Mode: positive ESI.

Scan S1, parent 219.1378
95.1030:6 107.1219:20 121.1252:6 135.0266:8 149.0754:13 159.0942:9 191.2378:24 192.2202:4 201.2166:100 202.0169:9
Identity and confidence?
Ion formula C14H19O2+; adduct and structure open. A better scan would help confirm this. Some main peaks are unassigned, so the spectrum may be mixed. Retention time: 7.8 min.

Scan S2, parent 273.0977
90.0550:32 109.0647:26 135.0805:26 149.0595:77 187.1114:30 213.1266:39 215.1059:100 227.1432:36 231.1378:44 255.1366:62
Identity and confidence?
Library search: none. No formula scored well. Small ions: 90.0550 C3H8NO2+. Retention time: 6.9 min.

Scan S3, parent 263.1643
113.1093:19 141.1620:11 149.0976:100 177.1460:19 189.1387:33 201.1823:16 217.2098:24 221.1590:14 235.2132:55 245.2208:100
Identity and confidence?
Ion formula C16H23O3+; adduct and structure open. A better scan would help confirm this. Some main peaks are unassigned, so the spectrum may be mixed. Retention time: 7.2 min.

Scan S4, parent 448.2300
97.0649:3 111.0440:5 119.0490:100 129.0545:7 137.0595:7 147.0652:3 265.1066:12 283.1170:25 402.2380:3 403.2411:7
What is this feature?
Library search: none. Formula candidates: C24H34NO7+ (score 0.23, explains 94%); C22H35NNaO7+ (score 0.18, explains 94%). Retention time: 6.9 min.

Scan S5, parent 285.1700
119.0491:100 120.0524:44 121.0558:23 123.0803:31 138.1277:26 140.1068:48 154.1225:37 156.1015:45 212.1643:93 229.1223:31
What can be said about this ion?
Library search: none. Formula candidates: C16H21N4O+ (score 0.30, explains 74%). Small ions: 138.1277 C9H16N+. Retention time: 7.4 min.

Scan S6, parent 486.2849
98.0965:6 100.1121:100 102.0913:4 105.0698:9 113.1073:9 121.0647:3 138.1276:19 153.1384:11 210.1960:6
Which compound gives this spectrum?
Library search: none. No formula scored well. Small ions: 153.1384 C9H17N2+, 138.1276 C9H16N+, 113.1073 C6H13N2+, 105.0698 C8H9+, 100.1121 C6H14N+, 98.0965 C6H12N+. Retention time: 7.1 min.

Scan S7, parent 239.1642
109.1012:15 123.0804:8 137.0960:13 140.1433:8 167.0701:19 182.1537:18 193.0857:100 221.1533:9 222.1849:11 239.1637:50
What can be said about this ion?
Tentative composition C14H23O3+. Retention time: 7.6 min.

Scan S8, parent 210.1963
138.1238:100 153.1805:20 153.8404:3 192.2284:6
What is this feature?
Ion formula C12H24N3+; adduct and structure open. A better scan would help confirm this. Some main peaks are unassigned, so the spectrum may be mixed. Retention time: 7.7 min.

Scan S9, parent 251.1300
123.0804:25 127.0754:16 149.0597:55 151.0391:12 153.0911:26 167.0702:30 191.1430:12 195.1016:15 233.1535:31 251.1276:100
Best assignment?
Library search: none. No formula scored well. Retention time: 7.7 min.

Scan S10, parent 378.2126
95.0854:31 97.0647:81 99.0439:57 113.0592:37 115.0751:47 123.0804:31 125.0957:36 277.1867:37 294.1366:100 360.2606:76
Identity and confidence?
Tentative composition C17H32NO8+. The call may need more than this one scan. (p = 0.60). Retention time: 7.7 min.
Assigned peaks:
  m/z 95.0854 C7H11+
  m/z 97.0647 C6H9O+
  m/z 99.0439 C5H7O2+
  m/z 113.0592 C6H9O2+
  m/z 115.0751 C6H11O2+
  m/z 123.0804 C8H11O+
  m/z 125.0957 C8H13O+

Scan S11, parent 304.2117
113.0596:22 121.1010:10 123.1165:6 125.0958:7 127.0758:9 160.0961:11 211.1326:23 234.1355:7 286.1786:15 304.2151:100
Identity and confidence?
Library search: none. Formula candidates: C15H30NO5+ (score 0.55, explains 69%). If C15H30NO5+: main product ions: 211.1326 C12H19O3+, 160.0961 C7H14NO3+, 127.0758 C7H11O2+, 125.0958 C8H13O+, 123.1165 C9H15+, 121.1010 C9H13+, 113.0596 C6H9O2+. Retention time: 6.7 min.

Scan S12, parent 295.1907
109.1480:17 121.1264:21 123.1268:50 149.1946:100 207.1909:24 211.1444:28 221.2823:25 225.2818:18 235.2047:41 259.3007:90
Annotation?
Ion formula C17H27O4+; adduct and structure open. A better scan would help confirm this. Some main peaks are unassigned, so the spectrum may be mixed. Retention time: 7.2 min.

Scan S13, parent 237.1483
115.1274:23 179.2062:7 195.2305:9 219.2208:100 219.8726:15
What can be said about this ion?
Ion formula C14H21O3+; adduct and structure open. A better scan would help confirm this. Some main peaks are unassigned, so the spectrum may be mixed. Retention time: 6.8 min.

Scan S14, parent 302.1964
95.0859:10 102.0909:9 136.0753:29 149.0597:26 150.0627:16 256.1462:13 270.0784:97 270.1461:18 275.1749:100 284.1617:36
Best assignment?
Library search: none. No formula scored well. Small ions: 95.0859 C7H11+. Retention time: 7.5 min.

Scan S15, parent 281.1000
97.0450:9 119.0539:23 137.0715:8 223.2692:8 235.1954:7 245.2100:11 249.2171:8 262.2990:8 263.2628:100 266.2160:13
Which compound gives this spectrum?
Ion formula C14H17O6+; adduct and structure open. A better scan would help confirm this. Some main peaks are unassigned, so the spectrum may be mixed. Retention time: 7.1 min.

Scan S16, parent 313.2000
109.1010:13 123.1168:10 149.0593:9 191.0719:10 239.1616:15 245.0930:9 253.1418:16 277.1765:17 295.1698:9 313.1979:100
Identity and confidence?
Tentative composition C17H29O5+. Retention time: 7.4 min.

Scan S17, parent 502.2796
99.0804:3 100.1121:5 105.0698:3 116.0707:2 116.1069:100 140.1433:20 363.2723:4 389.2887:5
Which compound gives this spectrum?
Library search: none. Formula candidates: C25H44NO7S+ (score 0.24, explains 100%). Small ions: 140.1433 C9H18N+. Retention time: 7.7 min.

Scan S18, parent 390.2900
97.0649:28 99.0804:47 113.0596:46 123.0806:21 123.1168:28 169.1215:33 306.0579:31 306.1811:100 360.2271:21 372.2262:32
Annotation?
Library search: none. No formula scored well. Small ions: 123.1168 C9H15+, 123.0806 C8H11O+. Retention time: 6.7 min.

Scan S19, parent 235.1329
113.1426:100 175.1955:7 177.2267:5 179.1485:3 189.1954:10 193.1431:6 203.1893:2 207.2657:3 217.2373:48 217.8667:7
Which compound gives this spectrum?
Ion formula C14H19O3+; adduct and structure open. A better scan would help confirm this. Some main peaks are unassigned, so the spectrum may be mixed. Retention time: 7.1 min.

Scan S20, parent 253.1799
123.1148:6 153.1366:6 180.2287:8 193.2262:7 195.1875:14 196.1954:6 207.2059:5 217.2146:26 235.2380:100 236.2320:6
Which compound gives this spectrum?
Tentative composition C15H25O3+. A better scan would help confirm this. Some main peaks are unassigned, so the spectrum may be mixed. Retention time: 7.1 min.

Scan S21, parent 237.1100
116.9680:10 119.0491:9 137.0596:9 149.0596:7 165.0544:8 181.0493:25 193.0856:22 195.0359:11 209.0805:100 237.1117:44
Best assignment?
Likely formula C13H16O4 ([M+H]+, ion C13H17O4+). (p = 0.76). Retention time: 8.2 min.
Assigned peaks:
  m/z 119.0491 C8H7O+
  m/z 137.0596 C8H9O2+
  m/z 149.0596 C9H9O2+
  m/z 165.0544 C9H9O3+
  m/z 181.0493 C9H9O4+
  m/z 193.0856 C11H13O3+
  m/z 209.0805 C11H13O4+
  m/z 237.1117 C13H17O4+ (precursor)

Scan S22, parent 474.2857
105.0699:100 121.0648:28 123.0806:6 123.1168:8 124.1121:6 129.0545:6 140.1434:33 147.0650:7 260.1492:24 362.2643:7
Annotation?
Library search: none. Formula candidates: C27H40NO6+ (score 0.26, explains 90%); C24H44NO6S+ (score 0.12, explains 94%); C22H45NNaO6S+ (score 0.09, explains 97%). Small ions: 140.1434 C9H18N+, 124.1121 C8H14N+, 123.1168 C9H15+, 123.0806 C8H11O+, 105.0699 C8H9+. Retention time: 7.1 min.

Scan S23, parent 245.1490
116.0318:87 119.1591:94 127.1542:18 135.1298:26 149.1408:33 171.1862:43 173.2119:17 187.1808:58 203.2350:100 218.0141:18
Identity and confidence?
Tentative composition C11H21N2O4+. A better scan would help confirm this. Some main peaks are unassigned, so the spectrum may be mixed. Retention time: 7.1 min.

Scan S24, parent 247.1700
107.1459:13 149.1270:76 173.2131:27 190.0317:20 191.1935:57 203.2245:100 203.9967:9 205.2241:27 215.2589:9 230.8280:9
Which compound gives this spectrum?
Ion formula C16H23O2+; adduct and structure open. A better scan would help confirm this. Retention time: 8.3 min.

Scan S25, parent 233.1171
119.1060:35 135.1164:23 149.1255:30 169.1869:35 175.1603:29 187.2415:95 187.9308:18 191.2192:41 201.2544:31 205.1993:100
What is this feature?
Ion formula C14H17O3+; adduct and structure open. A better scan would help confirm this. Some main peaks are unassigned, so the spectrum may be mixed. Retention time: 7.0 min.

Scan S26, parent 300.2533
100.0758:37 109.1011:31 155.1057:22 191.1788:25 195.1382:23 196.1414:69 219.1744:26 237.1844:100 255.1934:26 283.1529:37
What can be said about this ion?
Tentative composition C17H34NO3+. (p = 0.65). Retention time: 7.6 min.
Assigned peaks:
  m/z 100.0758 C5H10NO+
  m/z 109.1011 C8H13+
  m/z 155.1057 C9H15O2+
  m/z 191.1788 C14H23+
  m/z 219.1744 C15H23O+
  m/z 237.1844 C15H25O2+

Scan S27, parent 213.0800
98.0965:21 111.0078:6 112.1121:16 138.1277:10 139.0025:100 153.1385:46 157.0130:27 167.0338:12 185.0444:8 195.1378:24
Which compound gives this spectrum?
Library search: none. No formula scored well. Small ions: 112.1121 C7H14N+, 98.0965 C6H12N+. Retention time: 7.3 min.

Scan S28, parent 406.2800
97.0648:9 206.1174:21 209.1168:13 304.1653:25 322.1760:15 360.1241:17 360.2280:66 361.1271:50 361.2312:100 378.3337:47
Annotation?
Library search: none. No formula scored well. Retention time: 6.9 min.

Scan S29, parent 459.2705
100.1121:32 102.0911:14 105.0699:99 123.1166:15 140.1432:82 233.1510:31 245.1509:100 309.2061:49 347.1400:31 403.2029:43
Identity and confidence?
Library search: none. No formula scored well. Small ions: 140.1432 C9H18N+, 123.1166 C9H15+, 105.0699 C8H9+, 100.1121 C6H14N+. Retention time: 7.6 min.

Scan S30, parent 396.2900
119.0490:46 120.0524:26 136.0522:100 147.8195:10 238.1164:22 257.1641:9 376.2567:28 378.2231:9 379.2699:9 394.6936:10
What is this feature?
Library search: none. Formula candidates: C26H38NO2+ (score 0.11, explains 32%). Retention time: 8.6 min.

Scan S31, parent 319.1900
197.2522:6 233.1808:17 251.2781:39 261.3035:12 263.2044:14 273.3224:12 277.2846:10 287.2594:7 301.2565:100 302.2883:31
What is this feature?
Ion formula C19H27O4+; adduct and structure open. A better scan would help confirm this. Some main peaks are unassigned, so the spectrum may be mixed. Retention time: 8.5 min.

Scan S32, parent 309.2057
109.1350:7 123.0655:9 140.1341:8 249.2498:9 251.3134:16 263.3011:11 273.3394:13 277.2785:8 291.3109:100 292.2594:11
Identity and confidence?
Ion formula C18H29O4+; adduct and structure open. A better scan would help confirm this. Some main peaks are unassigned, so the spectrum may be mixed. Retention time: 6.8 min.

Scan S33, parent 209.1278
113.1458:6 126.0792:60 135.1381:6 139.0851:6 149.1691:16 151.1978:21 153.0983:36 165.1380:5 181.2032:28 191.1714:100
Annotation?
Ion formula C11H17N2O2+; adduct and structure open. A better scan would help confirm this. Some main peaks are unassigned, so the spectrum may be mixed. Retention time: 8.2 min.

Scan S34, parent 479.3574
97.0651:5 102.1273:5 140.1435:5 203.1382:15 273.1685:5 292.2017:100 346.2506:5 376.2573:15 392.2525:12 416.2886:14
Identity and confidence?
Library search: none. No formula scored well. Small ions: 140.1435 C9H18N+, 102.1273 C6H16N+, 97.0651 C6H9O+. Retention time: 6.8 min.

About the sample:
Organism or sample type: Homo sapiens
MS platform: LTQ Orbitrap Velos
Study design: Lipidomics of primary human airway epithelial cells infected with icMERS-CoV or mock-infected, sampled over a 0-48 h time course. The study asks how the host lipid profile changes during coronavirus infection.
This injection: time: 48 h; method: lipidomics LC-MS/MS positive mode, HSS T3 column, LTQ Orbitrap Velos; material: primary human airway epithelial cells; treatment: mock infection
Study: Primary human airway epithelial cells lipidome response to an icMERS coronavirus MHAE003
